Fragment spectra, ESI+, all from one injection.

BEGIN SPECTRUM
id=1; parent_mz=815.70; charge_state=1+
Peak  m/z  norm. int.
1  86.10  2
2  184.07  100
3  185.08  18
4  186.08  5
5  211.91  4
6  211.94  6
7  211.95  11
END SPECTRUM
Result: Probably SM 42:1;O2, C47H95N2O6P, as [M+H]+. This scan alone may not settle the call. (p = 0.86). It comes off at 18.4 min.

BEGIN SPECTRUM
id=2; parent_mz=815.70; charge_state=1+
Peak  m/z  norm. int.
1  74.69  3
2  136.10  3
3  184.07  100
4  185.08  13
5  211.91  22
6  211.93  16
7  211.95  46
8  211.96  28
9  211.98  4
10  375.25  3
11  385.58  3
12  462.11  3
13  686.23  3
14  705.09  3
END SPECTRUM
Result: Ion formula C47H96N2O6P+; adduct and structure open. This scan alone may not settle the call. It comes off at 16.8 min.

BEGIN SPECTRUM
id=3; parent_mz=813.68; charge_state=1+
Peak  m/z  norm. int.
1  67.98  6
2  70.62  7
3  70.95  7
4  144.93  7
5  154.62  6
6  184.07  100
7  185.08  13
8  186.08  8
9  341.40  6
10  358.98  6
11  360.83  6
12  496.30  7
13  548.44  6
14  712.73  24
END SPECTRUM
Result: [M+H]+ of SM 42:2;O2, C47H93N2O6P. This scan alone may not settle the call. (p = 0.93). It comes off at 16.8 min.

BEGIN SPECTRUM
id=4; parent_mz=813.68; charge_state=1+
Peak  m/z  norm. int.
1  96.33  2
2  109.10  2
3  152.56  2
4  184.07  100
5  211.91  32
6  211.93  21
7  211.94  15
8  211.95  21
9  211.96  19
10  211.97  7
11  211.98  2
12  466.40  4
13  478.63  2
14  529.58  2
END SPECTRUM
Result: Ion formula C47H94N2O6P+; adduct and structure open. This scan alone may not settle the call. It comes off at 21.3 min.

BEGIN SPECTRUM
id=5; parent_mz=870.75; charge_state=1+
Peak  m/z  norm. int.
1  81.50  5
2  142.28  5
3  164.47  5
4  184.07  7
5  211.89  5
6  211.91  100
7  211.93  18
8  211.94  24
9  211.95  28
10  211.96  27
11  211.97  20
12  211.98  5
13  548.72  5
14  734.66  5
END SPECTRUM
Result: Best ion formula, uncertain: C55H100NO6+. This scan alone may not settle the call. It comes off at 21.5 min.

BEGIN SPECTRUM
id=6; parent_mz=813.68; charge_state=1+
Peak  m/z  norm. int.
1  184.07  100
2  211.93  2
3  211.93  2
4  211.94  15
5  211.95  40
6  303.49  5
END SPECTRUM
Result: Ion C47H94N2O6P+, likely [M+H]+ of C47H93N2O6P; structure open. Class: Sphingolipids. This scan alone may not settle the call. (p = 0.89). It comes off at 20.5 min.

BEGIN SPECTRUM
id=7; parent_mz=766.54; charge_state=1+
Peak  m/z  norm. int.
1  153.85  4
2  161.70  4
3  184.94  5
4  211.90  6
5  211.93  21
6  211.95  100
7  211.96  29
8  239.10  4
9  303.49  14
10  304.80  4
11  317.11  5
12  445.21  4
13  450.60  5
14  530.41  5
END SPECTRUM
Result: Best ion formula, uncertain: C43H77NO8P+. This scan alone may not settle the call. It comes off at 18.4 min.

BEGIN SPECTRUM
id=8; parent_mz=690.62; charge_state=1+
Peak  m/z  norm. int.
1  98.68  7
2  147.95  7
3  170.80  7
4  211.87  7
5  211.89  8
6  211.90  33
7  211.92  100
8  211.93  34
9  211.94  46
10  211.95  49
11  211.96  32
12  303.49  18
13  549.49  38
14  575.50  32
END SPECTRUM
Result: Reads as inorganic or metal-containing ion. This scan alone may not settle the call. (p = 0.76). It comes off at 15.8 min.

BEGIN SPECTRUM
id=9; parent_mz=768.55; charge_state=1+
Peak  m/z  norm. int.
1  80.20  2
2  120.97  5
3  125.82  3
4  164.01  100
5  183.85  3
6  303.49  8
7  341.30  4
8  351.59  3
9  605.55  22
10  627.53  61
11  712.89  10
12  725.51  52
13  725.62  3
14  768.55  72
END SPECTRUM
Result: Best ion formula, uncertain: C43H79NO8P+. This scan alone may not settle the call. It comes off at 16.4 min.

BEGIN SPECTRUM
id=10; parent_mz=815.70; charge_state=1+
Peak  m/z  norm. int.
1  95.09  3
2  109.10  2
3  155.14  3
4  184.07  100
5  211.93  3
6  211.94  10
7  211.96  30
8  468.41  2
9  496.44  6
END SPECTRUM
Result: Ion C47H96N2O6P+, likely [M+H]+ of C47H95N2O6P; structure open. This scan alone may not settle the call. (p = 0.89). It comes off at 21.2 min.

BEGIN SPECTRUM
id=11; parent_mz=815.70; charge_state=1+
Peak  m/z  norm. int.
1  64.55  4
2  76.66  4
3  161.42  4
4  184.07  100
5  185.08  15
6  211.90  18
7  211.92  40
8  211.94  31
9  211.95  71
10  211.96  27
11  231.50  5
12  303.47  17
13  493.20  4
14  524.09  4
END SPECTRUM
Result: Best ion formula, uncertain: C47H94N2O6P+. The selected precursor is its M+2 isotope peak. It comes off at 17.6 min.

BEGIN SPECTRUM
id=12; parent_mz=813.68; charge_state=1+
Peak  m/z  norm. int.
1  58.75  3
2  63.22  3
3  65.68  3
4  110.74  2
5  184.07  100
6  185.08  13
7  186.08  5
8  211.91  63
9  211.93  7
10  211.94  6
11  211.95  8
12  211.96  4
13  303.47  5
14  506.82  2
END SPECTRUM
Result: Ion C47H94N2O6P+, likely [M+H]+ of C47H93N2O6P; structure open. Class: Sphingolipids. This scan alone may not settle the call. (p = 0.89). It comes off at 16.1 min.

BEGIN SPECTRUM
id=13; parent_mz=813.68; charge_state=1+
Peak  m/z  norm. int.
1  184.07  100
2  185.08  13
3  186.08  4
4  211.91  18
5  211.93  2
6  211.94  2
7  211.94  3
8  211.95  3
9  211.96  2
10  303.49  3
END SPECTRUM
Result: Ion C47H94N2O6P+, likely [M+H]+ of C47H93N2O6P; structure open. Class: Sphingolipids. This scan alone may not settle the call. (p = 0.87). It comes off at 15.3 min.

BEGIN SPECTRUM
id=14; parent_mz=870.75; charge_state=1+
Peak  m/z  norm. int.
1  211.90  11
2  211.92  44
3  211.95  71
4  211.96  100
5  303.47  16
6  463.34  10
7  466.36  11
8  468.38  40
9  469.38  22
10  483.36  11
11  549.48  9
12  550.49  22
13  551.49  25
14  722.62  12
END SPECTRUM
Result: Best ion formula, uncertain: C55H100NO6+. This scan alone may not settle the call. It comes off at 21.9 min.

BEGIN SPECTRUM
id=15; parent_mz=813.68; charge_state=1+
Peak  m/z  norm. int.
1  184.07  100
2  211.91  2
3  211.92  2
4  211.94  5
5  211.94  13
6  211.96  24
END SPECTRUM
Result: Ion C47H94N2O6P+, likely [M+H]+ of C47H93N2O6P; structure open. Class: Sphingolipids. This scan alone may not settle the call. (p = 0.89). It comes off at 20.1 min.

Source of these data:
Organism or sample type: Saccharomyces cerevisiae
Instrument: Q Exactive
Material: yeast lipid extract spiked with target lipid standards
Method: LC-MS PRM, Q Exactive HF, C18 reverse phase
Data set: MetaboLights MTBLS1376 - GNPS LipidCreator workbench to probe the lipidomic landscape - Targeted lipidomics analysis of S. cerevisiae to determine true and false identification
